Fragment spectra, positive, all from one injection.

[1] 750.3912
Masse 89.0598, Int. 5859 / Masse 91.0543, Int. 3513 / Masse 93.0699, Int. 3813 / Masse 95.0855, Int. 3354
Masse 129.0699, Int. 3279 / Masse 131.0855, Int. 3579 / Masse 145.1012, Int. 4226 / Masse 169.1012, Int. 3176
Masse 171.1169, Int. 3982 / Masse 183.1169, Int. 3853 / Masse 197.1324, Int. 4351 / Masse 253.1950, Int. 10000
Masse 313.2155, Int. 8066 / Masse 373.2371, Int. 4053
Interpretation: Ranked ion formulas (unconfirmed): C35H60NO16+ 0.75. Top candidate: [M+NH4]+ of C35H56O16. Under C35H60NO16+: fragment formulas: 373.2371 C23H33O4+, 313.2155 C21H29O2+, 253.1950 C19H25+, 197.1324 C15H17+, 183.1169 C14H15+, 171.1169 C13H15+, 169.1012 C13H13+, 145.1012 C11H13+, 131.0855 C10H11+, 129.0699 C10H9+, 95.0855 C7H11+, 93.0699 C7H9+, 91.0543 C7H7+, 89.0598 C4H9O2+. Observed at 6.1 min.

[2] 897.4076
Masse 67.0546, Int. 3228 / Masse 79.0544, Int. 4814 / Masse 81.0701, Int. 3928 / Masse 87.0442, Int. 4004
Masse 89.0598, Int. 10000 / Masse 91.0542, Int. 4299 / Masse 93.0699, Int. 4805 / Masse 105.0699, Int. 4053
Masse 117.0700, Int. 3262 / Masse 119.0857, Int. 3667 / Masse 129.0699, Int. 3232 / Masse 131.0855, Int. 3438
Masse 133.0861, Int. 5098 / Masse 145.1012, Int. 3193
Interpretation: Low-mass fragments fit 145.1012 C11H13+, 131.0855 C10H11+, 129.0699 C10H9+, 119.0857 C9H11+, 117.0700 C9H9+, 105.0699 C8H9+, 93.0699 C7H9+, 91.0542 C7H7+, 89.0598 C4H9O2+, 87.0442 C4H7O2+, 81.0701 C6H9+, 79.0544 C6H7+, 67.0546 C5H7+. Observed at 6.1 min.

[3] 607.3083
Masse 57.0703, Int. 1407 C4H9+ / Masse 71.0858, Int. 1736 C5H11+ / Masse 81.0700, Int. 1494 C6H9+ / Masse 87.0441, Int. 1851 C4H7O2+
Masse 89.0597, Int. 10000 C4H9O2+ / Masse 133.0859, Int. 4929 / Masse 145.1012, Int. 1586 C11H13+ / Masse 177.1120, Int. 1533 C8H17O4+
Masse 229.1950, Int. 1515 C17H25+ / Masse 367.2241, Int. 1442 C22H32NaO3+ / Masse 427.2456, Int. 2064 C24H36NaO5+ loss of C6H12O6 / Masse 487.2656, Int. 2028 C26H40NaO7+ loss of C4H8O4
Masse 547.2878, Int. 2448 C28H44NaO9+ loss of C2H4O2 / Masse 607.3079, Int. 4158 C30H48NaO11+ (precursor)
Interpretation: Tentative composition C30H48NaO11+. This ion alone may not settle the call. (p = 0.74). Observed at 6.1 min.

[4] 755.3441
Masse 67.0545, Int. 6504 C5H7+ / Masse 79.0544, Int. 8364 C6H7+ / Masse 81.0700, Int. 6460 C6H9+ / Masse 91.0542, Int. 10000 C7H7+
Masse 93.0699, Int. 9683 C7H9+ / Masse 95.0855, Int. 8418 C7H11+ / Masse 105.0699, Int. 8442 C8H9+ / Masse 117.0699, Int. 6421 C9H9+
Masse 119.0855, Int. 7495 C9H11+ / Masse 129.0698, Int. 6968 C10H9+ / Masse 131.0855, Int. 7534 C10H11+ / Masse 145.1012, Int. 7778 C11H13+
Masse 171.1167, Int. 6226 C13H15+ / Masse 253.1948, Int. 7808 C19H25+
Interpretation: Tentative composition C35H56NaO16+. This spectrum alone may not be enough to confirm it. (p = 0.52). Observed at 6.1 min.

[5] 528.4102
Masse 57.0703, Int. 1904 C4H9+ / Masse 71.0858, Int. 1942 C5H11+ / Masse 73.0287, Int. 407 C3H5O2+ / Masse 73.0651, Int. 475 C4H9O+
Masse 85.1013, Int. 1760 C6H13+ / Masse 87.0441, Int. 775 C4H7O2+ / Masse 89.0598, Int. 10000 C4H9O2+ / Masse 133.0859, Int. 5537
Masse 177.1122, Int. 1741 C8H17O4+ / Masse 371.2273, Int. 523 C16H35O9+ loss of C10H23N / Masse 411.1625, Int. 482 / Masse 412.1664, Int. 576
Interpretation: Tentatively CCCCCCCCCCOCCOCCOCCOCCOCCOCCOCCOCCO or a related isomer (C26H54O9, [M+NH4]+). Class: Organooxygen compounds. (p = 0.69). Observed at 6.1 min.
Structure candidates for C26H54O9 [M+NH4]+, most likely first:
  0.69 CCCCCCCCCCOCCOCCOCCOCCOCCOCCOCCOCCO
  0.31 something else

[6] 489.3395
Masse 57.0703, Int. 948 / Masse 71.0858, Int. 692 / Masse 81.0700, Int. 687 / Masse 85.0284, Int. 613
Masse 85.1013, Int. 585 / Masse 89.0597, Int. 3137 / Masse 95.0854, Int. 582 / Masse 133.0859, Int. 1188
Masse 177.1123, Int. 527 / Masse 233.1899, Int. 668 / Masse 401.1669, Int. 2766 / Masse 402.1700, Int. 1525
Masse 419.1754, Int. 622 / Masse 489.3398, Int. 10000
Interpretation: Low-mass fragments fit 95.0854 C7H11+, 89.0597 C4H9O2+, 85.1013 C6H13+, 85.0284 C4H5O2+, 81.0700 C6H9+, 71.0858 C5H11+, 57.0703 C4H9+. Observed at 6.1 min.

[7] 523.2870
Masse 81.0700, Int. 1274 C6H9+ / Masse 93.0699, Int. 1232 C7H9+ / Masse 95.0854, Int. 1488 C7H11+ / Masse 107.0855, Int. 999 C8H11+
Masse 121.1011, Int. 1257 C9H13+ / Masse 133.1011, Int. 1096 / Masse 135.1167, Int. 980 C10H15+ / Masse 147.1168, Int. 1195 C11H15+
Masse 149.0961, Int. 1166 C10H13O+ / Masse 209.1172, Int. 1926 C12H17O3+ / Masse 343.2244, Int. 2949 C20H32NaO3+ loss of C6H12O6 / Masse 403.2462, Int. 4434
Masse 463.2670, Int. 5596 C24H40NaO7+ loss of C2H4O2 / Masse 523.2879, Int. 10000 C26H44NaO9+ (precursor)
Interpretation: Ion C26H44NaO9+, likely [M+Na]+ of C26H44O9; structure open. (p = 0.88). Observed at 6.1 min.

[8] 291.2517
Masse 57.0703, Int. 1949 C4H9+ / Masse 71.0858, Int. 2059 C5H11+ / Masse 85.1012, Int. 1804 C6H13+ / Masse 89.0597, Int. 10000
Masse 98.9753, Int. 428 / Masse 107.0702, Int. 549 C4H11O3+ loss of C12H24O / Masse 133.0858, Int. 1136 / Masse 151.0965, Int. 4060 C6H15O4+ loss of C10H20
Interpretation: Tentatively 2-[2-(2-decoxyethoxy)ethoxy]ethanol, CCCCCCCCCCOCCOCCOCCO or a related isomer (C16H34O4, [M+H]+). Class: Organooxygen compounds. (p = 0.70). Observed at 6.2 min.
Structure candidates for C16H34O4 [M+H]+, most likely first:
  0.70 2-[2-(2-decoxyethoxy)ethoxy]ethanol, CCCCCCCCCCOCCOCCOCCO
  0.07 2-[2-(2-decan-2-yloxyethoxy)ethoxy]ethanol, CCCCCCCCC(C)OCCOCCOCCO
  0.23 something else

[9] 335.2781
Masse 57.0703, Int. 1674 C4H9+ / Masse 71.0858, Int. 1821 C5H11+ / Masse 85.1012, Int. 1658 C6H13+ / Masse 89.0597, Int. 10000
Masse 107.0702, Int. 786 C4H11O3+ / Masse 133.0858, Int. 4426 / Masse 151.0965, Int. 775 C6H15O4+ loss of C12H24O / Masse 177.1121, Int. 616
Masse 195.1226, Int. 3801 C8H19O5+ loss of C10H20
Interpretation: Tentatively 2-[2-[2-(2-decoxyethoxy)ethoxy]ethoxy]ethanol, CCCCCCCCCCOCCOCCOCCOCCO or a related isomer (C18H38O5, [M+H]+). Class: Organooxygen compounds. (p = 0.70). Observed at 6.2 min.
Structure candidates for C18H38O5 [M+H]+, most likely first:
  0.70 2-[2-[2-(2-decoxyethoxy)ethoxy]ethoxy]ethanol, CCCCCCCCCCOCCOCCOCCOCCO
  0.30 something else

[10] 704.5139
Masse 57.0703, Int. 1301 C4H9+ / Masse 71.0858, Int. 1577 C5H11+ / Masse 73.0650, Int. 480 C4H9O+ / Masse 85.1013, Int. 1885 C6H13+
Masse 87.0441, Int. 1221 C4H7O2+ / Masse 89.0597, Int. 10000 C4H9O2+ / Masse 117.0910, Int. 533 C6H13O2+ / Masse 133.0859, Int. 5068
Masse 177.1121, Int. 1321 C8H17O4+
Interpretation: Tentatively CCCCCCCCCCOCCOCCOCCOCCOCCOCCOCCOCCOCCOCCOCCOCCO or a related isomer (C34H70O13, [M+NH4]+). Class: Organooxygen compounds. (p = 0.58). Observed at 6.2 min.
Structure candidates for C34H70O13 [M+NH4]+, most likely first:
  0.58 CCCCCCCCCCOCCOCCOCCOCCOCCOCCOCCOCCOCCOCCOCCOCCO
  0.42 something else

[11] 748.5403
Masse 57.0703, Int. 1451 C4H9+ / Masse 71.0858, Int. 1741 C5H11+ / Masse 73.0650, Int. 578 C4H9O+ / Masse 85.1013, Int. 1885 C6H13+
Masse 87.0441, Int. 1376 C4H7O2+ / Masse 89.0597, Int. 10000 C4H9O2+ / Masse 117.0910, Int. 621 C6H13O2+ / Masse 133.0859, Int. 5083
Masse 177.1122, Int. 1332 C8H17O4+
Interpretation: Tentatively CCCCCCCCCCOCCOCCOCCOCCOCCOCCOCCOCCOCCOCCOCCOCCOCCO or a related isomer (C36H74O14, [M+NH4]+). Class: Organooxygen compounds. (p = 0.61). Observed at 6.2 min.
Structure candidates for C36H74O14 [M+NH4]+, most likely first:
  0.61 CCCCCCCCCCOCCOCCOCCOCCOCCOCCOCCOCCOCCOCCOCCOCCOCCO
  0.39 something else

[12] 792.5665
Masse 57.0704, Int. 1268 C4H9+ / Masse 71.0858, Int. 1788 C5H11+ / Masse 73.0650, Int. 671 C4H9O+ / Masse 85.1013, Int. 1949 C6H13+
Masse 87.0441, Int. 1500 C4H7O2+ / Masse 89.0597, Int. 10000 C4H9O2+ / Masse 117.0909, Int. 723 C6H13O2+ / Masse 133.0859, Int. 5112
Masse 177.1122, Int. 1281 C8H17O4+
Interpretation: [M+NH4]+ of C38H78O15; probably CCCCCCCCCCOCCOCCOCCOCCOCCOCCOCCOCCOCCOCCOCCOCCOCCOCCO or a near isomer. Class: Organooxygen compounds. (p = 0.71). Observed at 6.2 min.
Structure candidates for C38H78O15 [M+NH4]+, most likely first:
  0.71 CCCCCCCCCCOCCOCCOCCOCCOCCOCCOCCOCCOCCOCCOCCOCCOCCOCCO
  0.29 something else

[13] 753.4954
Masse 67.0545, Int. 842 C5H7+ / Masse 79.0543, Int. 725 C6H7+ / Masse 81.0699, Int. 1127 C6H9+ / Masse 89.0598, Int. 2930 C4H9O2+
Masse 91.0543, Int. 919 C7H7+ / Masse 93.0700, Int. 1229 C7H9+ / Masse 95.0855, Int. 1139 C7H11+ / Masse 105.0699, Int. 967 C8H9+
Masse 117.0699, Int. 767 C9H9+ / Masse 119.0856, Int. 873 C9H11+ / Masse 131.0854, Int. 944 C10H11+ / Masse 133.0860, Int. 1359
Masse 145.1010, Int. 986 C11H13+ / Masse 753.4965, Int. 10000 C36H74NaO14+ (precursor)
Interpretation: Tentatively CCCCCCCCCCOCCOCCOCCOCCOCCOCCOCCOCCOCCOCCOCCOCCOCCO or a related isomer (C36H74O14, [M+Na]+). Class: Organooxygen compounds. This ion alone may not settle the call. (p = 0.55). Observed at 6.2 min.

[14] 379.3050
Masse 57.0703, Int. 1366 C4H9+ / Masse 71.0858, Int. 1493 C5H11+ / Masse 85.1013, Int. 1443 C6H13+ / Masse 89.0597, Int. 10000 C4H9O2+
Masse 133.0859, Int. 5391 / Masse 177.1122, Int. 665 C8H17O4+ / Masse 239.1488, Int. 1949 C10H23O6+ loss of C10H20
Interpretation: Tentatively 2-[2-[2-[2-(2-decoxyethoxy)ethoxy]ethoxy]ethoxy]ethanol, CCCCCCCCCCOCCOCCOCCOCCOCCO or a related isomer (C20H42O6, [M+H]+). Class: Organooxygen compounds. (p = 0.63). Observed at 6.2 min.
Structure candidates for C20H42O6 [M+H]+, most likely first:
  0.63 2-[2-[2-[2-(2-decoxyethoxy)ethoxy]ethoxy]ethoxy]ethanol, CCCCCCCCCCOCCOCCOCCOCCOCCO
  0.03 CCCCCCC(C)CCOCCOCCOCCOCCOCCO
  0.34 something else

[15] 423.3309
Masse 57.0703, Int. 1122 C4H9+ / Masse 71.0858, Int. 1377 C5H11+ / Masse 85.1013, Int. 1406 C6H13+ / Masse 89.0597, Int. 10000 C4H9O2+
Masse 133.0859, Int. 4766 / Masse 177.1122, Int. 1011 C8H17O4+ / Masse 283.1744, Int. 803 C12H27O7+ loss of C10H20
Interpretation: Tentatively CCCCCCCCCCOCCOCCOCCOCCOCCOCCO or a related isomer (C22H46O7, [M+H]+). Class: Organooxygen compounds. (p = 0.60). Observed at 6.2 min.
Structure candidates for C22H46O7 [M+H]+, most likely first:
  0.60 CCCCCCCCCCOCCOCCOCCOCCOCCOCCO
  0.40 something else

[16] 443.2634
Masse 81.0700, Int. 4182 C6H9+ / Masse 89.0597, Int. 5532 C4H9O2+ / Masse 91.0542, Int. 3992 C7H7+ / Masse 93.0698, Int. 3591 C7H9+
Masse 95.0855, Int. 7607 C7H11+ / Masse 105.0698, Int. 5098 C8H9+ / Masse 107.0855, Int. 4143 C8H11+ / Masse 109.1011, Int. 4004 C8H13+
Masse 119.0855, Int. 7378 C9H11+ / Masse 121.1011, Int. 4778 C9H13+ / Masse 133.1011, Int. 7969 / Masse 147.1167, Int. 9634 C11H15+
Masse 161.1325, Int. 3384 C12H17+ / Masse 203.1794, Int. 10000 C15H23+
Interpretation: Tentative composition C23H39O8+. (p = 0.56). Observed at 6.2 min.
Structure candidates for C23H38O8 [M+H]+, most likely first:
  0.11 Cochliobolin E, CC(=O)OCC1C2C(COC3OC(CO)C(O)C(O)C3O)=C(C)C1(C)CCC2C(C)C
  0.89 something else

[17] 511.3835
Masse 57.0703, Int. 1742 C4H9+ / Masse 71.0858, Int. 1976 C5H11+ / Masse 73.0651, Int. 466 C4H9O+ / Masse 85.1013, Int. 1823 C6H13+
Masse 87.0441, Int. 555 C4H7O2+ / Masse 89.0597, Int. 10000 C4H9O2+ / Masse 133.0859, Int. 4727 / Masse 177.1121, Int. 939 C8H17O4+
Interpretation: Tentatively CCCCCCCCCCOCCOCCOCCOCCOCCOCCOCCOCCO or a related isomer (C26H54O9, [M+H]+). Class: Organooxygen compounds. (p = 0.62). Observed at 6.2 min.
Structure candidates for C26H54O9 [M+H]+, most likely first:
  0.62 CCCCCCCCCCOCCOCCOCCOCCOCCOCCOCCOCCO
  0.38 something else

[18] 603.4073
Masse 57.0703, Int. 814 C4H9+ / Masse 71.0858, Int. 435 C5H11+ / Masse 81.0700, Int. 358 C6H9+ / Masse 87.0442, Int. 485 C4H7O2+
Masse 89.0597, Int. 2461 C4H9O2+ / Masse 95.0854, Int. 425 C7H11+ / Masse 119.0855, Int. 383 C9H11+ / Masse 133.0859, Int. 1190
Masse 133.1011, Int. 482 / Masse 147.1167, Int. 457 C11H15+ / Masse 177.1120, Int. 420 C8H17O4+ / Masse 227.1795, Int. 447 C17H23+
Masse 561.3619, Int. 410 C29H53O10+ loss of C3H6 / Masse 603.4083, Int. 10000 C32H59O10+ (precursor)
Interpretation: Tentative composition C32H59O10+. This ion alone may not settle the call. (p = 0.63). Observed at 6.2 min.

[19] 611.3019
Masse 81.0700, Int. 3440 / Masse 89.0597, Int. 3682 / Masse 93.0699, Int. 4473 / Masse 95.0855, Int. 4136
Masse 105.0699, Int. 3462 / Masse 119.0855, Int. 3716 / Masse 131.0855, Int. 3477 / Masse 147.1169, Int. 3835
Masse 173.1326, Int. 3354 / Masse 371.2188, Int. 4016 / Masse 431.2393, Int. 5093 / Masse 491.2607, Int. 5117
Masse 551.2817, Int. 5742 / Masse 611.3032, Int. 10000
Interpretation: Neutral losses: C2H4O2 to 551.2817, C6H12O6 to 431.2393. Low-mass fragments fit 173.1326 C13H17+, 147.1169 C11H15+, 131.0855 C10H11+, 119.0855 C9H11+, 105.0699 C8H9+, 95.0855 C7H11+, 93.0699 C7H9+, 89.0597 C4H9O2+, 81.0700 C6H9+. Ranked ion formulas (unconfirmed): C26H47N2O14+ 0.21. Observed at 6.2 min.

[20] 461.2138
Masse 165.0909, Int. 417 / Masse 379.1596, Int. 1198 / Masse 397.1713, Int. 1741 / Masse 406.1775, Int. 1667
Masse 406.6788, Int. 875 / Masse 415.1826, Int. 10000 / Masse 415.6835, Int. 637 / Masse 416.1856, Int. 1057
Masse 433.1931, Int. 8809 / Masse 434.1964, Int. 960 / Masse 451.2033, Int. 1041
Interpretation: No confident match or formula. Observed at 6.2 min.

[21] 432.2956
Masse 81.0700, Int. 2837 C6H9+ / Masse 93.0698, Int. 1624 C7H9+ / Masse 95.0855, Int. 3137 C7H11+ / Masse 109.1012, Int. 2800 C8H13+
Masse 121.1011, Int. 2500 C9H13+ / Masse 123.1168, Int. 1907 C9H15+ / Masse 133.1011, Int. 2108 / Masse 135.1167, Int. 3066 C10H15+
Masse 147.1167, Int. 2605 C11H15+ / Masse 161.1324, Int. 2344 C12H17+ / Masse 177.1637, Int. 1768 C13H21+ / Masse 217.1952, Int. 10000 C16H25+
Masse 235.2056, Int. 2747 C16H27O+ loss of C6H15NO6 / Masse 295.2261, Int. 2700 C18H31O3+ loss of C4H11NO4
Interpretation: Ion C22H42NO7+, likely [M+NH4]+ of C22H38O7; structure open. (p = 0.81). Observed at 6.2 min.

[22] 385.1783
Masse 81.0700, Int. 455 C6H9+ / Masse 85.0285, Int. 788 C4H5O2+ / Masse 93.0699, Int. 568 C7H9+ / Masse 95.0855, Int. 452 C7H11+
Masse 98.9753, Int. 1116 / Masse 107.0855, Int. 362 C8H11+ / Masse 116.9858, Int. 1068 / Masse 119.0854, Int. 418 C9H11+
Masse 134.9964, Int. 906 / Masse 177.0070, Int. 1259 / Masse 195.0176, Int. 363 / Masse 236.1061, Int. 617
Masse 245.1113, Int. 589 / Masse 385.1785, Int. 10000 C21H30KO4+ (precursor)
Interpretation: Tentative composition C21H30KO4+. A better scan would help confirm this. (p = 0.73). Observed at 6.2 min.

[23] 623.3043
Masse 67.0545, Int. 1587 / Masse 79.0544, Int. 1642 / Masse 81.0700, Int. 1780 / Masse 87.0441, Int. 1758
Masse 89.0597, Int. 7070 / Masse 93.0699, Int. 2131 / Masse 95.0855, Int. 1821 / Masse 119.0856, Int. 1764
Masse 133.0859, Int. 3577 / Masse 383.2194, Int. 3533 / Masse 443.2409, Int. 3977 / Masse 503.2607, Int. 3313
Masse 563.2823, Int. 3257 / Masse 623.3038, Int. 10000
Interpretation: Neutral losses: C2H4O2 to 563.2823, C6H12O6 to 443.2409. Low-mass fragments fit 119.0856 C9H11+, 95.0855 C7H11+, 93.0699 C7H9+, 89.0597 C4H9O2+, 87.0441 C4H7O2+, 81.0700 C6H9+, 79.0544 C6H7+, 67.0545 C5H7+. Ranked ion formulas (unconfirmed): C30H48NaO12+ 0.17. Observed at 6.2 min.

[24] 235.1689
Masse 57.0703, Int. 1769 C4H9+ (*C(C)(C)C) / Masse 123.0440, Int. 145 C7H7O2+ loss of C8H16 / Masse 179.1066, Int. 2563 C11H15O2+ (*c1cc(C=O)cc(C(C)(C)C)c1O) / Masse 180.1099, Int. 141
Masse 235.1692, Int. 10000 C15H23O2+ (precursor)
Interpretation: [M+H]+ of C15H22O2, probably 3,5-Ditert-butyl-4-hydroxybenzaldehyde, CC(C)(C)c1cc(C=O)cc(C(C)(C)C)c1O. (p = 0.88). Observed at 6.2 min.
Structure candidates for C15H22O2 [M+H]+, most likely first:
  0.88 3,5-Ditert-butyl-4-hydroxybenzaldehyde, CC(C)(C)c1cc(C=O)cc(C(C)(C)C)c1O
  0.06 3,5-Di-tert-butylsalicylaldehyde, CC(C)(C)c1cc(C=O)c(O)c(C(C)(C)C)c1
  0.06 something else

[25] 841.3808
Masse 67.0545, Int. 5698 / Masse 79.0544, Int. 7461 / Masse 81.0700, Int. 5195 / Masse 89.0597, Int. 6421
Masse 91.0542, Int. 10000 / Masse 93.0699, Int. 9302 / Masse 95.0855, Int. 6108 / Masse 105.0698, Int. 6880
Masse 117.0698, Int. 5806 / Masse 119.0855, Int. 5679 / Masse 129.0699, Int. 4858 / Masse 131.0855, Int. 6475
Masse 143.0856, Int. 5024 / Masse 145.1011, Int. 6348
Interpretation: Low-mass fragments fit 145.1011 C11H13+, 143.0856 C11H11+, 131.0855 C10H11+, 129.0699 C10H9+, 119.0855 C9H11+, 117.0698 C9H9+, 105.0698 C8H9+, 95.0855 C7H11+, 93.0699 C7H9+, 91.0542 C7H7+, 89.0597 C4H9O2+, 81.0700 C6H9+, 79.0544 C6H7+, 67.0545 C5H7+. Observed at 6.2 min.

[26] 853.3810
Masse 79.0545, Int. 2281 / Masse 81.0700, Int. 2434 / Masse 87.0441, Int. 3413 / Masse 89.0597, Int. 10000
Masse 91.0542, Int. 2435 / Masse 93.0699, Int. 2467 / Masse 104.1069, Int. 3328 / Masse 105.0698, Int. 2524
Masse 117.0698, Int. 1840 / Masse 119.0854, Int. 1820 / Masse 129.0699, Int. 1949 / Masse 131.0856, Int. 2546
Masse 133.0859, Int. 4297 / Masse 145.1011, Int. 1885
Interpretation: Low-mass fragments fit 145.1011 C11H13+, 131.0856 C10H11+, 129.0699 C10H9+, 119.0854 C9H11+, 117.0698 C9H9+, 105.0698 C8H9+, 104.1069 C5H14NO+, 93.0699 C7H9+, 91.0542 C7H7+, 89.0597 C4H9O2+, 87.0441 C4H7O2+, 81.0700 C6H9+, 79.0545 C6H7+. Observed at 6.2 min.

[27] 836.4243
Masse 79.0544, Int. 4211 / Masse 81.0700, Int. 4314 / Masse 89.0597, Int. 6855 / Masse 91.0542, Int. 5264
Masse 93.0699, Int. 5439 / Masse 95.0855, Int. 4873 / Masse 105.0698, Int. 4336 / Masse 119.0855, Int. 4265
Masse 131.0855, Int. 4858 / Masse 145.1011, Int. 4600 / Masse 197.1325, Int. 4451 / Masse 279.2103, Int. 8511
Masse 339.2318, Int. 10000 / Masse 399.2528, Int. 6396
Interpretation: Low-mass fragments fit 145.1011 C11H13+, 131.0855 C10H11+, 119.0855 C9H11+, 105.0698 C8H9+, 95.0855 C7H11+, 93.0699 C7H9+, 91.0542 C7H7+, 89.0597 C4H9O2+, 81.0700 C6H9+, 79.0544 C6H7+. Observed at 6.2 min.

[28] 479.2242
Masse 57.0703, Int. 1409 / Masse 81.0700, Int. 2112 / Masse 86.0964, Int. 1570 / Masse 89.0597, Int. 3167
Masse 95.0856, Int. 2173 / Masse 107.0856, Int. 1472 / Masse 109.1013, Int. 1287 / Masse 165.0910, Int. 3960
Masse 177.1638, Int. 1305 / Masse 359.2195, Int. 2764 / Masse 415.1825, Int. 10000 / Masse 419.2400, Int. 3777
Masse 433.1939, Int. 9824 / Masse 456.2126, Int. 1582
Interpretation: Low-mass fragments fit 109.1013 C8H13+, 107.0856 C8H11+, 95.0856 C7H11+, 89.0597 C4H9O2+, 86.0964 C5H12N+, 81.0700 C6H9+, 57.0703 C4H9+. Ranked ion formulas (unconfirmed): C20H35N2O11+ 0.16. Observed at 6.2 min.

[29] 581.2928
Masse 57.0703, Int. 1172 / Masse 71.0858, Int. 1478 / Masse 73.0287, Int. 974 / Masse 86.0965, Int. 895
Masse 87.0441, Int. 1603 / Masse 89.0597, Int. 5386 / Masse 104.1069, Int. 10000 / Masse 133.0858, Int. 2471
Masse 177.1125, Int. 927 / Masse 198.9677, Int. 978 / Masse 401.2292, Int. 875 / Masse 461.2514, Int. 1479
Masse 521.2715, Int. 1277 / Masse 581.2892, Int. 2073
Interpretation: Neutral losses: C2H4O2 to 521.2715. Low-mass fragments fit 104.1069 C5H14NO+, 89.0597 C4H9O2+, 87.0441 C4H7O2+, 86.0965 C5H12N+, 73.0287 C3H5O2+, 71.0858 C5H11+, 57.0703 C4H9+. Ranked ion formulas (unconfirmed): C26H49N2O8S2+ 0.17. Observed at 6.3 min.

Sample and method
Organism or sample type: Homo sapiens
Instrument: Q Exactive
Study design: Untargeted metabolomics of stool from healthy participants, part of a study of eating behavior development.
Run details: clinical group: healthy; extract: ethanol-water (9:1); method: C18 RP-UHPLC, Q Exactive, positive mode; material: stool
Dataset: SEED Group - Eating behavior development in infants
